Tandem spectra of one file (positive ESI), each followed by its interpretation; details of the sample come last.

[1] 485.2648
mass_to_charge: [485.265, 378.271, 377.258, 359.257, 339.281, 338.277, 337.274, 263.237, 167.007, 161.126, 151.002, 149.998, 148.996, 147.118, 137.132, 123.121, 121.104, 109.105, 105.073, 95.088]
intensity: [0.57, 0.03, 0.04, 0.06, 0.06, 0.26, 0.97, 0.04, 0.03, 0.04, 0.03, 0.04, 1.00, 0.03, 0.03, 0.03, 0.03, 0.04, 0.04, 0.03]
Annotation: Ion formula C23H43NaO7P+; adduct and structure open. This ion alone may not settle the call. It comes off at 7.3 min.

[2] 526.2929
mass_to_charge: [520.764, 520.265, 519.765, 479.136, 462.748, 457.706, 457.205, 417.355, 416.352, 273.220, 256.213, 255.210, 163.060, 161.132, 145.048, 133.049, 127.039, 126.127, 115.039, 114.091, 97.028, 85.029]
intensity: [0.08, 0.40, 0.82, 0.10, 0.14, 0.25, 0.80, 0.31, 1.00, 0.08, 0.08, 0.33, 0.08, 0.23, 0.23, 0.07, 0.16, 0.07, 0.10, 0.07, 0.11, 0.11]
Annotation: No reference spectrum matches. No confident formula. Fragments with one fitting formula: 161.132 C12H17+, 127.039 C6H7O3+, 126.127 C8H16N+, 115.039 C5H7O3+, 85.029 C4H5O2+. It comes off at 4.5 min.

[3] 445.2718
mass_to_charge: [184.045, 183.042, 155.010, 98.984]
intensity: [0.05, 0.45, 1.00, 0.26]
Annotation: Best ion formula, uncertain: C23H42O6P+. This ion alone may not settle the call. It comes off at 7.4 min.
Annotated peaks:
m/z 98.984 H4O4P+
m/z 155.010 C3H8O5P+
m/z 183.042 C5H12O5P+

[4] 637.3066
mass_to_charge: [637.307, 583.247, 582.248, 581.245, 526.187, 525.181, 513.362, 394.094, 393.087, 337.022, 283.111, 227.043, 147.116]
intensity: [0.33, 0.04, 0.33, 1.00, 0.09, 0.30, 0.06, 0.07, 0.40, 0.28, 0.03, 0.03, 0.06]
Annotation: Best ion formula, uncertain: C33H51O8P2+. It comes off at 8.7 min.

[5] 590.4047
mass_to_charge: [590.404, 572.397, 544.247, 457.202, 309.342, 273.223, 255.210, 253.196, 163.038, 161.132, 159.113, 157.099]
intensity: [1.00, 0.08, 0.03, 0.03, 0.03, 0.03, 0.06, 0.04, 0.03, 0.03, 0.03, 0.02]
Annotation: Best ion formula, uncertain: C34H56NO7+. It comes off at 4.6 min.

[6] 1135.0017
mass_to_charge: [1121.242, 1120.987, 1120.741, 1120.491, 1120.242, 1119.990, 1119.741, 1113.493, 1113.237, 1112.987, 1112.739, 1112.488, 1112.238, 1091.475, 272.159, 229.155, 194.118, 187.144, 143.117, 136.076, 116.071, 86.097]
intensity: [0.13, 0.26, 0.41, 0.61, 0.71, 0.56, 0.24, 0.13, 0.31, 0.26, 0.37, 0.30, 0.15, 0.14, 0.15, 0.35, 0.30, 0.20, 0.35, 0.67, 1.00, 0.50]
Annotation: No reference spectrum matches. No confident formula. Fragments with one fitting formula: 136.076 C8H10NO+, 116.071 C5H10NO2+, 86.097 C5H12N+. Often a marker: 136.076 (tyrosine immonium), 86.097 (leucine or isoleucine immonium); isomers are possible. It comes off at 5.1 min.

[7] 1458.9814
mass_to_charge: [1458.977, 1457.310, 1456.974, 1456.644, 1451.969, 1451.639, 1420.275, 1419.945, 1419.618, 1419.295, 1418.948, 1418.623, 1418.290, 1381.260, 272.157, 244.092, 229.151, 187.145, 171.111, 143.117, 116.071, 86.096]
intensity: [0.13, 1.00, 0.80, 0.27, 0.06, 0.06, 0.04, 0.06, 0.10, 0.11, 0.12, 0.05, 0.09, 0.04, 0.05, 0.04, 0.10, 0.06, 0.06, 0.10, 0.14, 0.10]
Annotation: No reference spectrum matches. No confident formula. Fragments with one fitting formula: 116.071 C5H10NO2+, 86.096 C5H12N+. It comes off at 5.3 min.

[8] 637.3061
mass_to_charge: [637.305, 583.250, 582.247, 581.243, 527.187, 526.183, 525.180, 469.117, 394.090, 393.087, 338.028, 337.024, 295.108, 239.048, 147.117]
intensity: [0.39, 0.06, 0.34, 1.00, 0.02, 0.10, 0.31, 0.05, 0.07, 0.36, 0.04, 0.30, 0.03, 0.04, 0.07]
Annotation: Best ion formula, uncertain: C33H51O8P2+. It comes off at 8.7 min.
Possible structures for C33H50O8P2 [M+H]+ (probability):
CC(C)(C)c1ccc(OP2(=O)OCC3(CO2)COP(=O)(Oc2ccc(C(C)(C)C)cc2C(C)(C)C)OC3)c(C(C)(C)C)c1 0.47
none of these 0.53
Annotated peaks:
m/z 147.117 C11H15+
m/z 337.024 C11H15O8P2+
m/z 393.087 C15H23O8P2+
m/z 469.117 C21H27O8P2+
m/z 525.180 C25H35O8P2+
m/z 581.243 C29H43O8P2+
m/z 637.305 C33H51O8P2+ precursor

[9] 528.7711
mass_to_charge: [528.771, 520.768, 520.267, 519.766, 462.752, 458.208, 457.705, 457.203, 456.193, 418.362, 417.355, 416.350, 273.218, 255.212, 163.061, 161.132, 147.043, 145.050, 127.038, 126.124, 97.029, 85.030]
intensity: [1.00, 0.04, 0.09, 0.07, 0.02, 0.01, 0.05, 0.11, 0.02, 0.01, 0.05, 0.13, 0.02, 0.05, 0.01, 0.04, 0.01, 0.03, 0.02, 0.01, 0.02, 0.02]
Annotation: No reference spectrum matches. No confident formula. Fragments with one fitting formula: 161.132 C12H17+, 97.029 C5H5O2+. It comes off at 4.6 min.

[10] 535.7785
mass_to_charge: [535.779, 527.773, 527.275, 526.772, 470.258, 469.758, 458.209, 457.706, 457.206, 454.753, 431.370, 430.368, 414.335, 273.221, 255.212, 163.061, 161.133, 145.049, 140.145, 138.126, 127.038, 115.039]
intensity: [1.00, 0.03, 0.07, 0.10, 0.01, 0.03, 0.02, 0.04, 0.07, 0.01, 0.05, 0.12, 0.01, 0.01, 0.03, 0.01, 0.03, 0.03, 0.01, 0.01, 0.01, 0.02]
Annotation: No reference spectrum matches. No confident formula. Fragments with one fitting formula: 161.133 C12H17+, 115.039 C5H7O3+. It comes off at 4.7 min.

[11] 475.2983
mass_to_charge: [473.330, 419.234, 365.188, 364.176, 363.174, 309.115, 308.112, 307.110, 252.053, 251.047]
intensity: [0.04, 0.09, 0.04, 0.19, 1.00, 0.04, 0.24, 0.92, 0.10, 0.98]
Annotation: Ion C28H44O4P+, likely [M+H]+ of C28H43O4P; structure open. It comes off at 8.1 min.

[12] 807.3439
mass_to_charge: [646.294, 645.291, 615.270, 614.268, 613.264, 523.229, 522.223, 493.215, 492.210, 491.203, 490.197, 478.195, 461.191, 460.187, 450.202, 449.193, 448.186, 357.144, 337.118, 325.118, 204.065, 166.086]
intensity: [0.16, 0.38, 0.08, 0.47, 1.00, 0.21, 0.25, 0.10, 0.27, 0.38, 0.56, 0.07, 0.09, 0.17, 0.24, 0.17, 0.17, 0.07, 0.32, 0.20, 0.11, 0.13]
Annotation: Tentatively C=CC1=C(C)C(Cc2[nH]c(C3c4[nH]c(Cc5[nH]c(C=O)c(C)c5CCOC5OC(CO)C(O)C(O)C5O)c(C)c4C(=O)C3C(=O)OC)c(CCC(=O)O)c2C)NC1=O or a related isomer (C41H50N4O13, [M+H]+). Likely class: Tetrapyrroles and derivatives. It comes off at 4.8 min.
Possible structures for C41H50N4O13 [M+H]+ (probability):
C=CC1=C(C)C(Cc2[nH]c(C3c4[nH]c(Cc5[nH]c(C=O)c(C)c5CCOC5OC(CO)C(O)C(O)C5O)c(C)c4C(=O)C3C(=O)OC)c(CCC(=O)O)c2C)NC1=O 0.50
none of these 0.50
Annotated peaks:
m/z 166.086 C9H12NO2+
m/z 204.065 C11H10NO3+
m/z 325.118 C18H17N2O4+
m/z 357.144 C19H21N2O5+
m/z 448.186 C25H26N3O5+
m/z 450.202 C25H28N3O5+
m/z 460.187 C26H26N3O5+
m/z 461.191 C23H29N2O8+
m/z 478.195 C26H28N3O6+
m/z 490.197 C27H28N3O6+
m/z 491.203 C24H31N2O9+
m/z 492.210 C27H30N3O6+
m/z 522.223 C28H32N3O7+
m/z 523.229 C25H35N2O10+
m/z 645.291 C35H41N4O8+

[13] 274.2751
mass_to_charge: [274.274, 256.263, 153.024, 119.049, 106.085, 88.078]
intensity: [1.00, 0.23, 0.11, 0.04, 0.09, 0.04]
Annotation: Ion C16H36NO2+, likely [M+H]+ of C16H35NO2; structure open. It comes off at 5.7 min.
Possible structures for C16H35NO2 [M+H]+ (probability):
Lauryldiethanolamine, CCCCCCCCCCCCN(CCO)CCO 0.47
none of these 0.53
Annotated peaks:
m/z 106.085 C4H12NO2+
m/z 256.263 C16H34NO+
m/z 274.274 C16H36NO2+ precursor

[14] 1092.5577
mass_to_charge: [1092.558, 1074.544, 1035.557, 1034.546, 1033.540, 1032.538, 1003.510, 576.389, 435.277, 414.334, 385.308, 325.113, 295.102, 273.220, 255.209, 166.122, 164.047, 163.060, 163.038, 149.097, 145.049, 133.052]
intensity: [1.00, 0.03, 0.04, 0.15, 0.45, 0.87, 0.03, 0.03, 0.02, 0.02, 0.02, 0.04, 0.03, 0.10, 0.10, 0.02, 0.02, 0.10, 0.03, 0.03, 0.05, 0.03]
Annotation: Best ion formula, uncertain: C52H86NO23+. It comes off at 4.6 min.
Possible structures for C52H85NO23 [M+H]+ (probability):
CC(=O)OC1CC(C)CNC12OC1CC3C4CCC5CC(OC6OC(CO)C(OC7OC(CO)C(O)C(OC8OCC(O)C(O)C8O)C7OC7OC(CO)C(O)C(O)C7O)C(O)C6O)CCC5(C)C4CCC3(C)C1C2C 0.40
none of these 0.60
Annotated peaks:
m/z 145.049 C6H9O4+
m/z 163.060 C6H11O5+
m/z 255.209 C19H27+
m/z 273.220 C19H29O+
m/z 325.113 C12H21O10+
m/z 1032.538 C50H82NO21+
m/z 1033.540 C50H83NO21+•
m/z 1092.558 C52H86NO23+ precursor

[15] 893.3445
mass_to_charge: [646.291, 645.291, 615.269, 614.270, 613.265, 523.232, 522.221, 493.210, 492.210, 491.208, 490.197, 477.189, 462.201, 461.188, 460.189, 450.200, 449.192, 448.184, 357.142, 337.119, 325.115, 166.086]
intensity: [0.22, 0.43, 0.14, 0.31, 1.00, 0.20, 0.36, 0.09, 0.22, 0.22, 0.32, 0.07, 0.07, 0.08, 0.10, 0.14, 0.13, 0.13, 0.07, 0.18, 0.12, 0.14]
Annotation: Ion C44H53N4O16+, likely [M+H]+ of C44H52N4O16; structure open. Likely class: Tetrapyrroles and derivatives. It comes off at 4.9 min.
Possible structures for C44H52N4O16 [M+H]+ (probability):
C=CC1=C(C)C(Cc2[nH]c(C3c4[nH]c(Cc5[nH]c(C=O)c(C)c5CCOC5OC(COC(=O)CC(=O)O)C(O)C(O)C5O)c(C)c4C(=O)C3C(=O)OC)c(CCC(=O)O)c2C)NC1=O (in silico) 0.15
none of these 0.85
Annotated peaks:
m/z 166.086 C9H12NO2+
m/z 325.115 C15H19NO7+•
m/z 357.142 C19H21N2O5+
m/z 448.184 C25H26N3O5+
m/z 449.192 C22H29N2O8+
m/z 450.200 C25H28N3O5+
m/z 462.201 C26H28N3O5+
m/z 490.197 C27H28N3O6+
m/z 522.221 C28H32N3O7+
m/z 646.291 C39H40N3O6+

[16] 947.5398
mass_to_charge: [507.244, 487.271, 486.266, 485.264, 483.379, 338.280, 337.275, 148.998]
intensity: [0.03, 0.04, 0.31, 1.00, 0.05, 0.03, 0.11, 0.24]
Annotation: Best ion formula, uncertain: C46H86NaO14P2+. It comes off at 7.4 min.
Annotated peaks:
m/z 148.998 C2H7NaO4P+

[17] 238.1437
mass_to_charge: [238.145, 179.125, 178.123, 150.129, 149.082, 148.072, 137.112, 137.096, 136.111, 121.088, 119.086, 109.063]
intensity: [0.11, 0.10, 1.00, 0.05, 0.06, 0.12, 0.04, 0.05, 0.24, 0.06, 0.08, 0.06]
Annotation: Ion C13H20NO3+, likely [M+H]+ of C13H19NO3; structure open. It comes off at 5.4 min.
Annotated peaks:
m/z 119.086 C9H11+
m/z 136.111 C9H14N+
m/z 137.096 C9H13O+
m/z 178.123 C11H16NO+
m/z 238.145 C13H20NO3+ precursor

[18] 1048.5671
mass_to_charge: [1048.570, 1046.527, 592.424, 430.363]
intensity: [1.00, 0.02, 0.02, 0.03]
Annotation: Tentatively Chonglou Saponin VII, CC1CCC2(OC1)OC1CC3C4CC=C5CC(OC6OC(CO)C(OC7OC(C)C(OC8OC(C)C(O)C(O)C8O)C(O)C7O)C(O)C6OC6OC(C)C(O)C(O)C6O)CCC5(C)C4CCC3(C)C1(O)C2C or a related isomer (C51H82O21, [M+NH4]+). It comes off at 4.7 min.

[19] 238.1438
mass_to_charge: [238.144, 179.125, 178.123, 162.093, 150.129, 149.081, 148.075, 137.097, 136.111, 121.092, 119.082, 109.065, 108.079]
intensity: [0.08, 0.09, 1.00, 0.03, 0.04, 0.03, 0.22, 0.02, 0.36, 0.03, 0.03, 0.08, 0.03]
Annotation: Ion C13H20NO3+, likely [M+H]+ of C13H19NO3; structure open. It comes off at 5.4 min.
Annotated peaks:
m/z 109.065 C7H9O+
m/z 136.111 C9H14N+
m/z 148.075 C9H10NO+
m/z 178.123 C11H16NO+
m/z 238.144 C13H20NO3+ precursor

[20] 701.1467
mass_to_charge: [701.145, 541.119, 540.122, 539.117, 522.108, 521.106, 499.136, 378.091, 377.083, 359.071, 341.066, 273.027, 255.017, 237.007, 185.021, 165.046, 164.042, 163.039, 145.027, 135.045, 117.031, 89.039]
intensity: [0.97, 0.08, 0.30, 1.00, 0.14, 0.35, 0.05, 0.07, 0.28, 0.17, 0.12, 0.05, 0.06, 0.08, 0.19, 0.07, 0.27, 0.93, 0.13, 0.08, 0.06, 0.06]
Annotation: Tentatively 3,4,5-tricaffeoylquinic acid, O=C(C=Cc1ccc(O)c(O)c1)OC1CC(O)(C(=O)O)CC(OC(=O)C=Cc2ccc(O)c(O)c2)C1OC(=O)C=Cc1ccc(O)c(O)c1 (C34H30O15, [M+Na]+). Likely class: Organooxygen compounds. It comes off at 4.6 min.
Possible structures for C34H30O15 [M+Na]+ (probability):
3,4,5-tricaffeoylquinic acid, O=C(C=Cc1ccc(O)c(O)c1)OC1CC(O)(C(=O)O)CC(OC(=O)C=Cc2ccc(O)c(O)c2)C1OC(=O)C=Cc1ccc(O)c(O)c1 0.52
1,3,5-Tricaffeoylquinic acid, O=C(C=Cc1ccc(O)c(O)c1)OC1CC(OC(=O)C=Cc2ccc(O)c(O)c2)(C(=O)O)CC(OC(=O)C=Cc2ccc(O)c(O)c2)C1O 0.11
O=C(C=Cc1ccc(O)c(O)c1)OC1CC(OC(=O)C=Cc2ccc(O)c(O)c2)(C(=O)O)CC(O)C1OC(=O)C=Cc1ccc(O)c(O)c1 0.05
O=C(C=Cc1ccc(O)c(O)c1)OC1CCC(O)(C(=O)O)C(OC(=O)C=Cc2ccc(O)c(O)c2)C1OC(=O)C=Cc1ccc(O)c(O)c1 0.05
none of these 0.27
Annotated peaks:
m/z 89.039 C7H5+
m/z 117.031 C6H6NaO+
m/z 135.045 C8H7O2+
m/z 145.027 C9H5O2+
m/z 163.039 C9H7O3+
m/z 185.021 C9H6NaO3+
m/z 341.066 C18H13O7+
m/z 377.083 C16H18NaO9+
m/z 701.145 C34H30NaO15+ precursor

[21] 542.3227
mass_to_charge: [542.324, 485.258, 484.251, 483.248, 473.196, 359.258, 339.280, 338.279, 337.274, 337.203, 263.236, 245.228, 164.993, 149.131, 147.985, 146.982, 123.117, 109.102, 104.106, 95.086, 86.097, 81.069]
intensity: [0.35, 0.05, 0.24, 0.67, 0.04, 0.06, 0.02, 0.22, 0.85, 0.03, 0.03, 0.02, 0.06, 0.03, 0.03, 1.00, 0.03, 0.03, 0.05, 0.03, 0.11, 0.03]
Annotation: Ion C26H50NNaO7P+, likely [M+Na]+ of C26H50NO7P; structure open. Likely class: Glycerophospholipids. It comes off at 6.7 min.
Annotated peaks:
m/z 86.097 C5H12N+
m/z 104.106 C5H14NO+
m/z 146.982 C2H5NaO4P+
m/z 164.993 C2H7NaO5P+
m/z 337.274 C21H37O3+
m/z 359.258 C23H35O3+
m/z 483.248 C23H41NaO7P+
m/z 542.324 C26H50NNaO7P+ precursor

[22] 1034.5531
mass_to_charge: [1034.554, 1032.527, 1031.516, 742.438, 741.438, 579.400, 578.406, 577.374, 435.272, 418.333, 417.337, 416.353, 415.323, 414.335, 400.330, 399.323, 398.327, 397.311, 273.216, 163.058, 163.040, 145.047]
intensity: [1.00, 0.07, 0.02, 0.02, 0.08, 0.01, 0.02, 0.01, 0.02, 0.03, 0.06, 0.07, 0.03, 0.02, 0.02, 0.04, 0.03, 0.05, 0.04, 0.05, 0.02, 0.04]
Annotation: Tomatine, CC1CCC2(NC1)OC1CC3C4CCC5CC(OC6OC(CO)C(OC7OC(CO)C(O)C(OC8OCC(O)C(O)C8O)C7OC7OC(CO)C(O)C(O)C7O)C(O)C6O)CCC5(C)C4CCC3(C)C1C2C or a close isomer (C50H83NO21, [M+H]+). Likely class: Steroids and steroid derivatives. A better scan would help confirm this. It comes off at 4.6 min.
Possible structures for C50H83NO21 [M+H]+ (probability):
Tomatine, CC1CCC2(NC1)OC1CC3C4CCC5CC(OC6OC(CO)C(OC7OC(CO)C(O)C(OC8OCC(O)C(O)C8O)C7OC7OC(CO)C(O)C(O)C7O)C(O)C6O)CCC5(C)C4CCC3(C)C1C2C 0.30
CC1CCC2(NC1)OC1CC3C4CCC5CC(OC6OC(CO)C(OC7OC(CO)C(OC8OCC(O)C(O)C8O)C(O)C7OC7OC(CO)C(O)C(O)C7O)C(O)C6O)CCC5(C)C4CCC3(C)C1C2C 0.04
CC1CCC2(NC1)OC1CC3C4CCC5CC(C6(OC7OC(CO)C(O)C(O)C7O)OC(CO)C(O)C(OC7OC(CO)C(O)C(O)C7O)C6OC6OCC(O)C(O)C6O)CCC5(C)C4CCC3(C)C1C2C 0.04
CC1CCC2(NC1)OC1CC3C4CCC5CC(OC6OC(CO)C(OC7OC(CO)C(O)C(OC8OCC(O)C(O)C8O)C7O)C(O)C6OC6OC(CO)C(O)C(O)C6O)CCC5(C)C4CCC3(C)C1C2C 0.03
none of these 0.59
Annotated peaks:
m/z 397.311 C27H41O2+
m/z 398.327 C23H44NO4+
m/z 414.335 C27H44NO2+
m/z 415.323 C30H41N+•
m/z 416.353 C27H46NO2+
m/z 417.337 C27H45O3+
m/z 435.272 C25H39O6+
m/z 577.374 C33H53O8+
m/z 578.406 C33H56NO7+
m/z 579.400 C37H55O5+
m/z 741.438 C39H65O13+
m/z 742.438 C38H64NO13+
m/z 1034.554 C50H84NO21+ precursor

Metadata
Source given for the study: food metagenome
MS platform: maXis
This injection: material: tomato; extract: ethanol; method: C18 reversed-phase UHPLC, maXis Impact, positive mode; time: Day 0
Project: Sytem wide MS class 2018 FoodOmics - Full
